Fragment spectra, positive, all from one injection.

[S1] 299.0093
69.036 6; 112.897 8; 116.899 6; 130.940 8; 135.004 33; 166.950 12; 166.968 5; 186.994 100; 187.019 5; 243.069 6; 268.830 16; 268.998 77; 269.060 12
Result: Tentative formulas, best first: C7H12N2O7PS+ (score 0.11, explains 52%). Losses from the precursor: CH2O to 268.998. tR 23 s.

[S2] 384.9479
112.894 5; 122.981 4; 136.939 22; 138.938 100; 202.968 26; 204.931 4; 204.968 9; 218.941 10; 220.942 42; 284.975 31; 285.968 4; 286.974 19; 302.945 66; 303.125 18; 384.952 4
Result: Likely inorganic or metal-containing ion. Estimated probability 0.80. tR 24 s.

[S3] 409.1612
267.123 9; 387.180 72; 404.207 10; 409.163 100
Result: Ion formula C22H26NaO6+; adduct and structure open. This ion alone may not settle the call. tR 30 s.

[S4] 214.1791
55.056 5; 57.043 6; 69.073 10; 81.072 8; 83.082 6; 85.067 9; 93.066 6; 95.085 14 C7H11+; 95.096 4; 105.071 4; 113.031 7; 127.084 14; 133.102 10 C10H13+; 154.122 100 C9H16NO+; 155.084 8; 155.104 26; 161.131 21 C12H17+; 172.109 8; 172.134 8 C9H18NO2+; 179.148 6; 196.174 18; 197.127 9; 214.176 35
Result: C12H24NO2+; most likely C12H23NO2 as [M+H]+. No structure assigned. Estimated probability 0.83. tR 32 s.

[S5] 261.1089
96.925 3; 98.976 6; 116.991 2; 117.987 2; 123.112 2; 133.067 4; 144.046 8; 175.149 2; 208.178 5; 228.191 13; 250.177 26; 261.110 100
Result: Ion formula C13H18NaO4+; adduct and structure open. This ion alone may not settle the call. tR 32 s.

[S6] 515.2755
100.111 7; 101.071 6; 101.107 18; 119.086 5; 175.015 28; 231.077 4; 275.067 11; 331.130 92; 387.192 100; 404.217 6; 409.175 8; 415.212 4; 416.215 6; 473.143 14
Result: Low-mass fragments fit 119.086 C9H11+, 101.107 C5H13N2+, 101.071 C4H9N2O+. tR 46 s.

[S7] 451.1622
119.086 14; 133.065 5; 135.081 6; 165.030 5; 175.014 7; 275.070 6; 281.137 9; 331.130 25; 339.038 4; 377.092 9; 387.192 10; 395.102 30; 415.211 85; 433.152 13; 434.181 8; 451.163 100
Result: Losses from the precursor: H2O to 433.152, C4H8 to 395.102. Low-mass fragments fit 119.086 C9H11+. tR 54 s.

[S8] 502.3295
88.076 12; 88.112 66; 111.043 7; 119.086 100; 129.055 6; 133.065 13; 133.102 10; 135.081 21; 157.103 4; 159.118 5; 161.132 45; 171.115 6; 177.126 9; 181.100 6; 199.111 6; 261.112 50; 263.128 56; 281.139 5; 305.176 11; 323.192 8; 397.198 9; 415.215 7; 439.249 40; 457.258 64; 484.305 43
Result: Low-mass fragments fit 133.102 C10H13+, 119.086 C9H11+, 88.112 C5H14N+, 88.076 C4H10NO+. tR 56 s.

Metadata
Organism or sample type: Mus musculus
Material: plasma
Treatment: maternal control diet, no BPA
Time: 10 months
Data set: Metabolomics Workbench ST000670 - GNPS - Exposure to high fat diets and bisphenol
